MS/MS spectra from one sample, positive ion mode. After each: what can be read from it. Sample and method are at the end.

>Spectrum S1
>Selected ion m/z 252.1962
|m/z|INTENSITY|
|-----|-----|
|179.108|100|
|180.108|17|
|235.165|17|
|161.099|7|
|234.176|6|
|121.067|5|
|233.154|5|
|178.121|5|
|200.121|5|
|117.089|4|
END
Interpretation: Tentative composition C15H26NO2+. Estimated probability 0.81. Retention 5.5 min.
Annotated peaks: 178.121 C11H16NO+ (loss of C4H10O); 179.108 C11H15O2+ (loss of C4H11N)

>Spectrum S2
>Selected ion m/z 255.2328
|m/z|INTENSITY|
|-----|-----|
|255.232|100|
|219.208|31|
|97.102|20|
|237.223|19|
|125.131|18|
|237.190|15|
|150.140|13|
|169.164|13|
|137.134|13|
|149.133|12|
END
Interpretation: Composition C16H31O2+; not identified further. Retention 5.5 min.

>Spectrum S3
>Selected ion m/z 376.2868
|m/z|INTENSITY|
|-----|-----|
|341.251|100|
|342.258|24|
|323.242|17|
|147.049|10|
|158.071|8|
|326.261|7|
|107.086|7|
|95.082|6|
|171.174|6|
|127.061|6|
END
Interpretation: Tentative composition C23H38NO3+. Estimated probability 0.50. Retention 5.5 min.
Annotated peaks: 107.086 C8H11+; 171.174 C11H23O+; 341.251 C23H33O2+ (loss of H2O + NH3)

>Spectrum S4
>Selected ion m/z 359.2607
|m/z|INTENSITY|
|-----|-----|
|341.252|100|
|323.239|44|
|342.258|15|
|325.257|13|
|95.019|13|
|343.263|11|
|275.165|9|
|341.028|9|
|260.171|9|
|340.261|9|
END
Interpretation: Tentative composition C23H35O3+. This scan alone may not settle the call. Retention 5.5 min.

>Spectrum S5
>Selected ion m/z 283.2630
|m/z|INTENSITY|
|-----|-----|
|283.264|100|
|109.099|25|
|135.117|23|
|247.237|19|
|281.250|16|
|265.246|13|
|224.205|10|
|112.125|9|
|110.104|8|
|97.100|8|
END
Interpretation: Tentative composition C18H35O2+. Retention 5.5 min.

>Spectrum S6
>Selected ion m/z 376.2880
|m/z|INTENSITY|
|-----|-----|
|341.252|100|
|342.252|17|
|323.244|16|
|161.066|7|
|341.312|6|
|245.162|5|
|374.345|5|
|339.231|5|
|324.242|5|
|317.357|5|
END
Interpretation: Formula candidates: C20H42NO3S+, score 0.16. Neutral losses: H2O + NH3 to 341.252. Retention 5.5 min.

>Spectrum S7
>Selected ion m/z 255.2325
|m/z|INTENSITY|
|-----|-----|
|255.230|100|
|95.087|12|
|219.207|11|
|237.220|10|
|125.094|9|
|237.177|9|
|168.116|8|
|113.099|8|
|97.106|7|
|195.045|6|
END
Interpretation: Tentative composition C16H31O2+. Retention 5.4 min.

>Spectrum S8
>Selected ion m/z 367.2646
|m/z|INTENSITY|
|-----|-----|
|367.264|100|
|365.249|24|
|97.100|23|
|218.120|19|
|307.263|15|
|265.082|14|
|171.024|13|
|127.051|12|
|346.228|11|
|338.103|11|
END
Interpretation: Fragments with one fitting formula: 97.100 C7H13+. Retention 5.4 min.

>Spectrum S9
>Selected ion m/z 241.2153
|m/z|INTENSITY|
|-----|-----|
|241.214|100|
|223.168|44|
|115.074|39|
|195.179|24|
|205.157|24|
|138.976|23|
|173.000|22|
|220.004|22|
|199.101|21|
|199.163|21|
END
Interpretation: Tentative composition C15H29O2+. This scan alone may not settle the call. Some main peaks are unassigned, so the spectrum may be mixed. Retention 5.3 min.

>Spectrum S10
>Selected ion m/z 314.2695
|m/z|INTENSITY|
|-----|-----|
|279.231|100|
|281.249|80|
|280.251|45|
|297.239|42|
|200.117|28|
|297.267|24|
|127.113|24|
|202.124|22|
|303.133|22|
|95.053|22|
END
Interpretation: Tentative composition C18H36NO3+. Some main peaks are unassigned, so the spectrum may be mixed. Retention 5.3 min.

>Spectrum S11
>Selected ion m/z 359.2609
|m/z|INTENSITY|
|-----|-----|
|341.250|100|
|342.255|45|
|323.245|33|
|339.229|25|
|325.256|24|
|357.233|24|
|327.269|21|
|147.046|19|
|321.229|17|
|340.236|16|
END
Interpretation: Tentative composition C23H35O3+. This scan alone may not settle the call. Estimated probability 0.76. Retention 5.4 min.
Annotated peaks: 147.046 C9H7O2+; 341.250 C23H33O2+ (loss of H2O)

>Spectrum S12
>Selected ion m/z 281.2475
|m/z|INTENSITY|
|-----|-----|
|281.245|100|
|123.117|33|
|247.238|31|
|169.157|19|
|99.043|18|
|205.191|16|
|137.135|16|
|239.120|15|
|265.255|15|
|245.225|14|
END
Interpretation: Tentative composition C18H33O2+. Retention 5.4 min.

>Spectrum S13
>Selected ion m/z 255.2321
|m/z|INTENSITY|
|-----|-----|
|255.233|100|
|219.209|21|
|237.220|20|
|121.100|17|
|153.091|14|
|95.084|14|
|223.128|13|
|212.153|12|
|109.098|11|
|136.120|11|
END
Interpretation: Tentative composition C16H31O2+. Retention 5.4 min.

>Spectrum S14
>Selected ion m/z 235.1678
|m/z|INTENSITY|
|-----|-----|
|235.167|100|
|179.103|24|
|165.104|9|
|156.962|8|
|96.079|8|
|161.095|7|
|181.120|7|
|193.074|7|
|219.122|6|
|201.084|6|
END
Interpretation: Tentative composition C15H23O2+. This ion alone may not settle the call. Retention 5.4 min.

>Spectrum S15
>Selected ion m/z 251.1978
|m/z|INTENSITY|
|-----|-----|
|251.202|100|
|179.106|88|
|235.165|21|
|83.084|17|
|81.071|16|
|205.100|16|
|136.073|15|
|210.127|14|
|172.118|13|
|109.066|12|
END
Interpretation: Formula candidates: C16H27O2+, score 0.11. Fragments with one fitting formula: 83.084 C6H11+. Retention 5.5 min.

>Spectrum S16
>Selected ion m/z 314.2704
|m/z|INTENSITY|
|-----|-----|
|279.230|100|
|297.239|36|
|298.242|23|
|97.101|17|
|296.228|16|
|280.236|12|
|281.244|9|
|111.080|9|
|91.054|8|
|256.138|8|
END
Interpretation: Tentative composition C18H36NO3+. Estimated probability 0.70. Retention 5.5 min.
Annotated peaks: 91.054 C7H7+; 97.101 C7H13+; 111.080 C7H11O+; 279.230 C18H31O2+ (loss of H2O + NH3); 298.242 C17H32NO3+ (loss of CH4)

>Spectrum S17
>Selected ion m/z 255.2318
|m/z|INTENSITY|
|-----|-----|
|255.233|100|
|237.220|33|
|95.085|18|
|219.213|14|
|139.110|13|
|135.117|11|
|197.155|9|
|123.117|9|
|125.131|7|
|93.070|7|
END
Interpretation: Composition C16H31O2+; not identified further. Retention 5.5 min.

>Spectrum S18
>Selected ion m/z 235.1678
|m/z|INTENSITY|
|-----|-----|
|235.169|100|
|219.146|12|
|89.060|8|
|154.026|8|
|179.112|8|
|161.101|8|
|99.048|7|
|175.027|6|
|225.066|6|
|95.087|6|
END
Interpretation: Tentative composition C15H23O2+. This ion alone may not settle the call. Retention 5.5 min.

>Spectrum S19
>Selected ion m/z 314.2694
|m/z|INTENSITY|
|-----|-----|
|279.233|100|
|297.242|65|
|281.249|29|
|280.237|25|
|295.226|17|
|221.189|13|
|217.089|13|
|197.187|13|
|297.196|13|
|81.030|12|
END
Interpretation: Tentative composition C18H36NO3+. Estimated probability 0.86. Retention 5.5 min.
Annotated peaks: 221.189 C15H25O+ (loss of C3H11NO2); 279.233 C18H31O2+ (loss of H2O + NH3); 297.242 C18H33O3+ (loss of NH3)
Chance of each structure for C18H32O3 [M+NH4]+: 3-oxo-2-pentyl-cyclopentaneoctanoic acid, CCCCCC1C(=O)CCC1CCCCCCCC(=O)O: 0.13; Rhizobialide, CCCCCCC(=O)CCCCCCCC1CCC(=O)O1: 0.04; other: 0.83

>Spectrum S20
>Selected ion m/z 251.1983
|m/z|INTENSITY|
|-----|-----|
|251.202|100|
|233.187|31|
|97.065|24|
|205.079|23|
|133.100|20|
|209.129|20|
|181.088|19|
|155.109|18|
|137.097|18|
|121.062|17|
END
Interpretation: Neutral losses: H2O to 233.187. Retention 5.3 min.

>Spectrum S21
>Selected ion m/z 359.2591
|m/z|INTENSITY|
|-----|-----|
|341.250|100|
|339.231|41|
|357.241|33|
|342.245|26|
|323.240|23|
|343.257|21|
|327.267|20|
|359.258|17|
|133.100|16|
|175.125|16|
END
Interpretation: Tentative composition C23H35O3+. Retention 5.3 min.

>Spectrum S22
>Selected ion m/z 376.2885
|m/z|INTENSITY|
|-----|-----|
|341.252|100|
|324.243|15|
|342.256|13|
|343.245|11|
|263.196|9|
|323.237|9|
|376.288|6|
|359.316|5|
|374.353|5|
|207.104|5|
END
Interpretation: Formula candidates: C20H42NO3S+, score 0.28; C23H38NO3+, score 0.13. Neutral losses: H2O + NH3 to 341.252. Retention 5.3 min.

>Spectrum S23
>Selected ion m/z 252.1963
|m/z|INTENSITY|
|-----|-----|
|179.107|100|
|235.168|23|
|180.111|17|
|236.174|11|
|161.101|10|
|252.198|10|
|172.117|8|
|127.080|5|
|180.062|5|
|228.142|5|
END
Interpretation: Tentative composition C15H26NO2+. Estimated probability 0.88. Retention 5.4 min.
Annotated peaks: 179.107 C11H15O2+ (loss of C4H11N); 235.168 C15H23O2+ (loss of NH3); 252.198 precursor

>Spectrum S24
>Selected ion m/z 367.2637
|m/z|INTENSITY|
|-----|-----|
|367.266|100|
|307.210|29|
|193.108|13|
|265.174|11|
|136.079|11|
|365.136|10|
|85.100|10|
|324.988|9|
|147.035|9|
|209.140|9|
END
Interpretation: Fragments with one fitting formula: 85.100 C6H13+. Retention 5.3 min.

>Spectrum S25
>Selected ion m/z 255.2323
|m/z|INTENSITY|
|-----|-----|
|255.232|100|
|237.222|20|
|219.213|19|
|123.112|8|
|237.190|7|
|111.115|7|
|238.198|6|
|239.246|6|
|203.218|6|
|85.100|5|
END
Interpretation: Composition C16H31O2+; not identified further. Retention 5.5 min.

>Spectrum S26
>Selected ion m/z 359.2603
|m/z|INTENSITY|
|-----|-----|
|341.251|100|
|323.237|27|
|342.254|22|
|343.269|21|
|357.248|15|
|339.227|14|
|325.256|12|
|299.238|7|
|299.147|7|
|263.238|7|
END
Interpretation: Tentative composition C23H35O3+. This scan alone may not settle the call. Estimated probability 0.78. Retention 5.5 min.
Annotated peaks: 263.238 C18H31O+ (loss of C5H4O2); 299.238 C21H31O+ (loss of C2H4O2); 323.237 C23H31O+ (loss of 2 H2O); 341.251 C23H33O2+ (loss of H2O)

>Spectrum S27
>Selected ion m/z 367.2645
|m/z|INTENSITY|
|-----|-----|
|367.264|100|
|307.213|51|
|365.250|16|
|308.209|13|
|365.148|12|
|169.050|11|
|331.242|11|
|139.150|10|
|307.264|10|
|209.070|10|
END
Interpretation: Neutral losses: 2 H2O to 331.242. Fragments with one fitting formula: 139.150 C10H19+. Retention 5.5 min.

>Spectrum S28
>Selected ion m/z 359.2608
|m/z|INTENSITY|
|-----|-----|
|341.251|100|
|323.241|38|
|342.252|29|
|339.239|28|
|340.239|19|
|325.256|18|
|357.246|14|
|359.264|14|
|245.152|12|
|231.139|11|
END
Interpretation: Tentative composition C23H35O3+. This scan alone may not settle the call. Estimated probability 0.78. Retention 5.4 min.
Annotated peaks: 231.139 C15H19O2+; 245.152 C16H21O2+; 323.241 C23H31O+ (loss of 2 H2O); 341.251 C23H33O2+ (loss of H2O)

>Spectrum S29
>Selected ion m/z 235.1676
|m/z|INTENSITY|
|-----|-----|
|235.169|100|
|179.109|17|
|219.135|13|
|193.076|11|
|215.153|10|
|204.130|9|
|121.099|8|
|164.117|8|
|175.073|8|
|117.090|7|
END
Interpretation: Tentative composition C15H23O2+. This ion alone may not settle the call. Retention 5.5 min.

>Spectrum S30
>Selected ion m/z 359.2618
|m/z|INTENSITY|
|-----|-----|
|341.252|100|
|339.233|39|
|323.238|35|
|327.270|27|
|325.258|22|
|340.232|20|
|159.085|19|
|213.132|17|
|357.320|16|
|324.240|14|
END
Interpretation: Tentative composition C23H35O3+. This scan alone may not settle the call. Retention 5.4 min.

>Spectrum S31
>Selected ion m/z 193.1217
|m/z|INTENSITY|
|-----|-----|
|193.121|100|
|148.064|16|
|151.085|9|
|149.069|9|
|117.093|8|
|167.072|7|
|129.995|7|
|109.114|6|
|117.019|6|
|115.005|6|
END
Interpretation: Neutral losses: C2H7N to 148.064. Fragments with one fitting formula: 117.093 C6H13O2+. Retention 5.3 min.

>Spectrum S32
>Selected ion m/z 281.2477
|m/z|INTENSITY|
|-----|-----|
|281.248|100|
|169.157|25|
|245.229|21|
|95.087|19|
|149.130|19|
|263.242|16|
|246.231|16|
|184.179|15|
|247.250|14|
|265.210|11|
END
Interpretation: Tentative composition C18H33O2+. Retention 5.4 min.

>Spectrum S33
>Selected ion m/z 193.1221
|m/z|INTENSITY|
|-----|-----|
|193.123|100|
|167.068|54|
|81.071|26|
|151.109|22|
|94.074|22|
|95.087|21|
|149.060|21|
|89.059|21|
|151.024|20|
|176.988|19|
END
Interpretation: Fragments with one fitting formula: 95.087 C7H11+, 89.059 C4H9O2+, 81.071 C6H9+. Retention 5.5 min.

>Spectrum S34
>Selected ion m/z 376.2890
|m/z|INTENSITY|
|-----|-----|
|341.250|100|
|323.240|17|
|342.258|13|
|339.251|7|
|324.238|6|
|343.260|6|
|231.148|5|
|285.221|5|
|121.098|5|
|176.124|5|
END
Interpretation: Tentative composition C23H38NO3+. This ion alone may not settle the call. Estimated probability 0.55. Retention 5.5 min.
Annotated peaks: 285.221 C20H29O+ (loss of C3H9NO2); 323.240 C23H31O+ (loss of 2 H2O + NH3); 341.250 C23H33O2+ (loss of H2O + NH3)

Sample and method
Mass spectrometer: maXis
Study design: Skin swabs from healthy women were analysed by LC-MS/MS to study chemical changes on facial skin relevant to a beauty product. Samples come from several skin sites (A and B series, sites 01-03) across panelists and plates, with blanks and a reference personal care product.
Method: C18 reverse phase, ESI positive, maXis
Run type: blank
Dataset: Shiseido skin samples
